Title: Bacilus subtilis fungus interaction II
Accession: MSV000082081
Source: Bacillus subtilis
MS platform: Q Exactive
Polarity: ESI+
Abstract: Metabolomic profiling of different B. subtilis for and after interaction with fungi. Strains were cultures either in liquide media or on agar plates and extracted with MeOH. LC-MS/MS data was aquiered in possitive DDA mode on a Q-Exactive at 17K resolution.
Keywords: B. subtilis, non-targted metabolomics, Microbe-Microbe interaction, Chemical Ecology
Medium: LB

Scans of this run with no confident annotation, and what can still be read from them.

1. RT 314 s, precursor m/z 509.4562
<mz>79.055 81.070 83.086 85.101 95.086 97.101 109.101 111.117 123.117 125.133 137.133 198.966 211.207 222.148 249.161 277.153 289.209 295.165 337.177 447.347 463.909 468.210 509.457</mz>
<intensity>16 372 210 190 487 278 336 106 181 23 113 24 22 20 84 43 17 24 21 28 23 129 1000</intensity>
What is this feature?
Ion formula probably C32H61O4+. May be an in-source fragment.
Peaks:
509.457 C32H61O4+ (precursor)
211.207 C14H27O+
137.133 C10H17+
125.133 C9H17+
123.117 C9H15+
111.117 C8H15+
109.101 C8H13+
97.101 C7H13+
95.086 C7H11+
85.101 C6H13+
83.086 C6H11+
81.070 C6H9+

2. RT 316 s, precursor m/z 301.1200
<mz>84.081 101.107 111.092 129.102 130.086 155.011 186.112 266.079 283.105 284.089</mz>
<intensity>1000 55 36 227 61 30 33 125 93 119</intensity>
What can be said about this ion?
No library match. No formula scored well. Low-mass fragments fit 101.107 C5H13N2+, 84.081 C5H10N+.

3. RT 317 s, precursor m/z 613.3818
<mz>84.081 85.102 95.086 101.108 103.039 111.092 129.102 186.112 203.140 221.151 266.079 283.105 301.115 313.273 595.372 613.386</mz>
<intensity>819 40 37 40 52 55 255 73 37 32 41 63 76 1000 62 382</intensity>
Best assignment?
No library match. Ranked ion formulas (unconfirmed): C30H53N4O9+ 0.29. Low-mass fragments fit 111.092 C6H11N2+, 103.039 C4H7O3+, 84.081 C5H10N+.

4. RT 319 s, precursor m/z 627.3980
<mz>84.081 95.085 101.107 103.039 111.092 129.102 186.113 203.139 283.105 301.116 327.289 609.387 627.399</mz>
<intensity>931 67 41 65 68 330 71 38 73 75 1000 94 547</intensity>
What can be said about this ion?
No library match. Ranked ion formulas (unconfirmed): C29H60N2O10P+ 0.45; C31H55N4O9+ 0.33; C34H56N2NaO7+ 0.13. Low-mass fragments fit 111.092 C6H11N2+, 103.039 C4H7O3+, 95.085 C7H11+, 84.081 C5H10N+.

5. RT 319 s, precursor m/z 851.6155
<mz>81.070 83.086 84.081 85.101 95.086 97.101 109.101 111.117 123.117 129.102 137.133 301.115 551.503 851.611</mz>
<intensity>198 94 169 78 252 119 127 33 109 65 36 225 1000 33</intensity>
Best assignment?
[M+H]+ of C44H87N2O11P; a weak lead is CCCCCCCCCCCCCCCCC(=O)OCC(COP(=O)(O)OCC(O)COC(=O)C(N)CCCCN)OC(=O)CCCCCCCCCCCCCC or something close to it. Class: Glycerophospholipids.
Structure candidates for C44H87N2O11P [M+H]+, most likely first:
0.29 CCC(C)CCCCCCCCCCCCC(=O)OCC(COP(=O)(O)OCC(O)COC(=O)C(N)CCCCN)OC(=O)CCCCCCCCCCC(C)CC
0.17 CCCCCCCCCCCCCCCC(=O)OCC(COP(=O)(O)OCC(O)COC(=O)C(N)CCCCN)OC(=O)CCCCCCCCCCCCCCC
0.13 CCCCCCCCCCCCCCCCC(=O)OCC(COP(=O)(O)OCC(O)COC(=O)C(N)CCCCN)OC(=O)CCCCCCCCCCCCCC
0.41 other
Peaks:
851.611 C44H88N2O11P+ (precursor)
551.503 C35H67O4+
129.102 C6H13N2O+
123.117 C9H15+
109.101 C8H13+
97.101 C7H13+
95.086 C7H11+
85.101 C6H13+
84.081 C5H10N+
83.086 C6H11+
81.070 C6H9+

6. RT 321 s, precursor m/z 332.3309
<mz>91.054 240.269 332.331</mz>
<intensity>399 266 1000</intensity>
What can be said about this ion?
[M]+ of C23H42N: Benzyl-dimethyl-tetradecylammonium, CCCCCCCCCCCCCC[N+](C)(C)Cc1ccccc1, or an isomer much like it.
Structure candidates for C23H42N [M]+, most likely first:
0.97 Benzyl-dimethyl-tetradecylammonium, CCCCCCCCCCCCCC[N+](C)(C)Cc1ccccc1
0.03 other
Peaks:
332.331 C23H42N+ (precursor)
240.269 C16H34N+
91.054 C7H7+

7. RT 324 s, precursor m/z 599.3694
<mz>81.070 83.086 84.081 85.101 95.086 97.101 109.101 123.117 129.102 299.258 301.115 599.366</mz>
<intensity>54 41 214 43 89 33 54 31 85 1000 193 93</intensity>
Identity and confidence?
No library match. Ranked ion formulas (unconfirmed): C34H51N2O7+ 0.49. Low-mass fragments fit 109.101 C8H13+, 95.086 C7H11+, 84.081 C5H10N+, 81.070 C6H9+.

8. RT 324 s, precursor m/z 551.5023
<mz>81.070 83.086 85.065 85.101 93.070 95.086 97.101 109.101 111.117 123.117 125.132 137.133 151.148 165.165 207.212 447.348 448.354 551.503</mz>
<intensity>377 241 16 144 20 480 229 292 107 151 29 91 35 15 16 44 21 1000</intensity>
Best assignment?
Ion formula probably C35H67O4+. Class: Glycerolipids.
Peaks:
551.503 C35H67O4+ (precursor)
151.148 C11H19+
137.133 C10H17+
125.132 C9H17+
123.117 C9H15+
111.117 C8H15+
109.101 C8H13+
97.101 C7H13+
95.086 C7H11+
93.070 C7H9+
85.101 C6H13+
83.086 C6H11+
81.070 C6H9+

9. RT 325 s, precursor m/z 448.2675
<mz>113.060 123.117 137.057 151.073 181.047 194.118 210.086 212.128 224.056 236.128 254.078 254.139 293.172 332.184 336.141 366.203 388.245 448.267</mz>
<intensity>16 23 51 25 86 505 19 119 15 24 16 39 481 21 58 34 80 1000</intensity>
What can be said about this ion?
Ion formula probably C23H39NNaO6+. A better scan would help confirm this.
Peaks:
448.267 C23H39NNaO6+ (precursor)
388.245 C21H35NNaO4+
336.141 C15H23NNaO6+
332.184 C17H27NNaO4+
293.172 C15H26NaO4+
254.139 C13H20NO4+
236.128 C13H18NO3+
212.128 C11H18NO3+
194.118 C11H16NO2+
181.047 C7H10NaO4+
151.073 C7H12NaO2+
137.057 C6H10NaO2+
123.117 C9H15+

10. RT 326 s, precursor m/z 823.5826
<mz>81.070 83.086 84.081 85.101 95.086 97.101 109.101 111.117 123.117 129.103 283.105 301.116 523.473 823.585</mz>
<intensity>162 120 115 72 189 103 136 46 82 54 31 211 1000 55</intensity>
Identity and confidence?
[M+H]+ of C42H83N2O11P; a weak lead is CCCCCCCCCCCCCCC(=O)OCC(COP(=O)(O)OCC(O)COC(=O)C(N)CCCCN)OC(=O)CCCCCCCCCCCCCC or something close to it. Class: Glycerophospholipids.
Structure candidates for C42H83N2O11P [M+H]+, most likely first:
0.32 CCCCCCCCCCCCCCC(=O)OCC(COP(=O)(O)OCC(O)COC(=O)C(N)CCCCN)OC(=O)CCCCCCCCCCCCCC
0.06 CC(C)CCCCCCCCCCCC(=O)OCC(COP(=O)(O)OCC(O)COC(=O)C(N)CCCCN)OC(=O)CCCCCCCCCCCC(C)C (in silico)
0.62 other
Peaks:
823.585 C42H84N2O11P+ (precursor)
523.473 C33H63O4+
129.103 C6H13N2O+
123.117 C9H15+
111.117 C8H15+
109.101 C8H13+
97.101 C7H13+
95.086 C7H11+
85.101 C6H13+
84.081 C5H10N+
83.086 C6H11+
81.070 C6H9+

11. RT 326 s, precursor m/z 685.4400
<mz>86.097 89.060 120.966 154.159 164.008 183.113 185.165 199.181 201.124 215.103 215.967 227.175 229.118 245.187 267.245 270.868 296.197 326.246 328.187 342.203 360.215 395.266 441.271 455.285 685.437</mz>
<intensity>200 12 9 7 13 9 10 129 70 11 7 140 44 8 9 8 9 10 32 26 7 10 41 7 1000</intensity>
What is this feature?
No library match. Ranked ion formulas (unconfirmed): C34H61N4O10+ 0.09. Low-mass fragments fit 89.060 C4H9O2+, 86.097 C5H12N+.

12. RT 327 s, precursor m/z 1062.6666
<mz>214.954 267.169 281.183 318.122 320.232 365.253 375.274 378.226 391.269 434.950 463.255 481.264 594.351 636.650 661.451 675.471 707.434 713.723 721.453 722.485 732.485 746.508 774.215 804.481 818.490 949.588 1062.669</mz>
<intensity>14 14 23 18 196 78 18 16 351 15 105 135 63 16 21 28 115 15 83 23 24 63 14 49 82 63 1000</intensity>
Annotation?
[M+Na]+ of C52H93N7O14; a weak lead is CC(C)CCCCCCCCC(O)CC(=O)NC(CCC(=O)O)C(=O)NC(CC(C)C)C(=O)NC(CC(C)C)C(=O)NC(C(=O)NC(CC(=O)O)C(=O)NC(CC(C)C)C(=O)NC(CC(C)C)C(=O)O)C(C)C or something close to it.
Peaks:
1062.669 C52H93N7NaO14+ (precursor)
636.650 C39H82N5O+
318.122 C17H17N3NaO2+

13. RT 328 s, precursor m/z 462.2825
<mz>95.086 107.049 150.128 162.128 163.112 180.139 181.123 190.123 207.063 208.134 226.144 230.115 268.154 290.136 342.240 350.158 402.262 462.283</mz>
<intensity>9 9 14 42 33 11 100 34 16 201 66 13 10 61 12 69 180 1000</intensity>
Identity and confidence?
Ion formula probably C24H41NNaO6+.
Peaks:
462.283 C24H41NNaO6+ (precursor)
402.262 C22H37NNaO4+
350.158 C16H25NNaO6+
342.240 C20H33NNaO2+
290.136 C14H21NNaO4+
268.154 C14H22NO4+
230.115 C12H17NNaO2+
226.144 C12H20NO3+
208.134 C12H18NO2+
207.063 C9H12NaO4+
190.123 C12H16NO+
181.123 C11H17O2+
180.139 C11H18NO+
163.112 C11H15O+
162.128 C11H16N+
150.128 C10H16N+
107.049 C7H7O+
95.086 C7H11+

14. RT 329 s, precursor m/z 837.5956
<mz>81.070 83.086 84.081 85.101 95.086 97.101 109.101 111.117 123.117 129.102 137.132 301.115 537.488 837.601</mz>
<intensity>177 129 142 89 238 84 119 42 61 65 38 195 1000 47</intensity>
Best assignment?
Likely formula C43H85N2O11P ([M+H]+, ion C43H86N2O11P+). Class: Glycerophospholipids.
Structure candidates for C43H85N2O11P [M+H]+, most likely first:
0.17 CCCCCCCCCCCCCCCC(=O)OC(COC(=O)CCCCCCCCCCCCCC)COP(=O)(O)OCC(O)COC(=O)C(N)CCCCN
0.06 CCCCCCCCCCCCCCCC(=O)OCC(COP(=O)(O)OCC(O)COC(=O)C(N)CCCCN)OC(=O)CCCCCCCCCCCCCC (in silico)
0.77 other
Peaks:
837.601 C43H86N2O11P+ (precursor)
537.488 C34H65O4+
129.102 C6H13N2O+
123.117 C9H15+
111.117 C8H15+
109.101 C8H13+
97.101 C7H13+
95.086 C7H11+
85.101 C6H13+
84.081 C5H10N+
83.086 C6H11+
81.070 C6H9+

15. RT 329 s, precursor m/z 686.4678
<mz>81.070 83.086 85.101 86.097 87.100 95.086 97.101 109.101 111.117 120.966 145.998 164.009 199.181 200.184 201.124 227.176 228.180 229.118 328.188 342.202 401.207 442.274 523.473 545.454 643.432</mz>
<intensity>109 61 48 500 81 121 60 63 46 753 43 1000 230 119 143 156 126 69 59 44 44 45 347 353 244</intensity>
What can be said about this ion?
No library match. No formula scored well. Low-mass fragments fit 109.101 C8H13+, 97.101 C7H13+, 95.086 C7H11+, 86.097 C5H12N+, 83.086 C6H11+, 81.070 C6H9+.

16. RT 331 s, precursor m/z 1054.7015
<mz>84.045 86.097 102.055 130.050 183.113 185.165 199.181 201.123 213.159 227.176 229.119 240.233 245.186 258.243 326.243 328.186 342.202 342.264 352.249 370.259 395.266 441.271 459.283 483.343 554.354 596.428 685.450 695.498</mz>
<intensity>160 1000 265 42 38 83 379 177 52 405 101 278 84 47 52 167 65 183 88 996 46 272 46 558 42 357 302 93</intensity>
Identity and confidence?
[M+H]+ of C53H95N7O14; a weak lead is CCC(C)CCCCCCCCC(O)CC(=O)NC(CCC(=O)O)C(=O)NC(CC(C)C)C(=O)NC(CC(C)C)C(=O)NC(C(=O)NC(CC(=O)O)C(=O)NC(CC(C)C)C(=O)NC(CC(C)C)C(=O)O)C(C)C or something close to it. Class: Carboxylic acids and derivatives.
Structure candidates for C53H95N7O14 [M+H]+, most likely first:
0.19 CCC(C)CCCCCCCCC(O)CC(=O)NC(CCC(=O)O)C(=O)NC(CC(C)C)C(=O)NC(CC(C)C)C(=O)NC(C(=O)NC(CC(=O)O)C(=O)NC(CC(C)C)C(=O)NC(CC(C)C)C(=O)O)C(C)C
0.12 CC(C)CCCCCCCCCC(O)CC(=O)NC(CCC(=O)O)C(=O)NC(CC(C)C)C(=O)NC(CC(C)C)C(=O)NC(C(=O)NC(CC(=O)O)C(=O)NC(CC(C)C)C(=O)NC(CC(C)C)C(=O)O)C(C)C
0.05 Gageostatin B, CCC(C)CC(C)CCCCCC(O)CC(=O)NC(CCC(=O)O)C(=O)NC(CC(C)C)C(=O)NC(CC(C)C)C(=O)NC(C(=O)NC(CC(=O)O)C(=O)NC(CC(C)C)C(=O)NC(CC(C)C)C(=O)O)C(C)C
0.64 other
Peaks:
342.202 C16H28N3O5+
328.186 C15H26N3O5+
326.243 C17H32N3O3+
258.243 C15H32NO2+
245.186 C12H25N2O3+
240.233 C15H30NO+
227.176 C12H23N2O2+
213.159 C11H21N2O2+
201.123 C9H17N2O3+
199.181 C11H23N2O+
185.165 C10H21N2O+
130.050 C5H8NO3+
102.055 C4H8NO2+
86.097 C5H12N+
84.045 C4H6NO+

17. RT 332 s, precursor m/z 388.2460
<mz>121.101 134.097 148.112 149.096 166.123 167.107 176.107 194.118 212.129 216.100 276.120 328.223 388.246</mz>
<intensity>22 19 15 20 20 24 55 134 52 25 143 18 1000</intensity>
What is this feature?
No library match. Ranked ion formulas (unconfirmed): C21H35NNaO4+ 0.08. Neutral losses: C2H4O2 to 328.223. Low-mass fragments fit 148.112 C10H14N+, 134.097 C9H12N+, 121.101 C9H13+.

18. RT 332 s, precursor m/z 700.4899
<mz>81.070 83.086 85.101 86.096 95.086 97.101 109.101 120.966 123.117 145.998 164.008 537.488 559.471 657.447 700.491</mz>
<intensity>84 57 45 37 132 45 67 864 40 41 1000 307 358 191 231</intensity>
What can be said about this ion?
Likely formula C36H72NO8P ([M+Na]+, ion C36H72NNaO8P+). Class: Glycerophospholipids.
Structure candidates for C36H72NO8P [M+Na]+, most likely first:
0.30 CCCCCCCCCCCCCCC(=O)OCC(COP(=O)(O)OCCNC)OC(=O)CCCCCCCCCCCCCC
0.04 CCCCCCCCCCCCCCC(=O)OCC(COP(=O)(O)OCCCN)OC(=O)CCCCCCCCCCCCCC
0.66 other
Peaks:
700.491 C36H72NNaO8P+ (precursor)
657.447 C34H67NaO8P+
559.471 C34H64NaO4+
164.008 C2H8NNaO4P+
145.998 C2H6NNaO3P+
123.117 C9H15+
109.101 C8H13+
97.101 C7H13+
95.086 C7H11+
85.101 C6H13+
83.086 C6H11+
81.070 C6H9+

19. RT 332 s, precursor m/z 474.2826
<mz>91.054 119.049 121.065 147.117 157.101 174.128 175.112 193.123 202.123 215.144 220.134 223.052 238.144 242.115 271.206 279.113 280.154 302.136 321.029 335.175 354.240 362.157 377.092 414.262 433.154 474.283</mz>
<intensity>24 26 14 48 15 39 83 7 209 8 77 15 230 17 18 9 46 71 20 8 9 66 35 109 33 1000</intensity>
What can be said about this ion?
Likely formula C25H41NO6 ([M+Na]+, ion C25H41NNaO6+).
Peaks:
474.283 C25H41NNaO6+ (precursor)
414.262 C23H37NNaO4+
362.157 C17H25NNaO6+
302.136 C15H21NNaO4+
280.154 C15H22NO4+
271.206 C19H27O+
242.115 C13H17NNaO2+
238.144 C13H20NO3+
220.134 C13H18NO2+
202.123 C13H16NO+
175.112 C12H15O+
174.128 C12H16N+
157.101 C12H13+
147.117 C11H15+
121.065 C8H9O+
119.049 C8H7O+
91.054 C7H7+
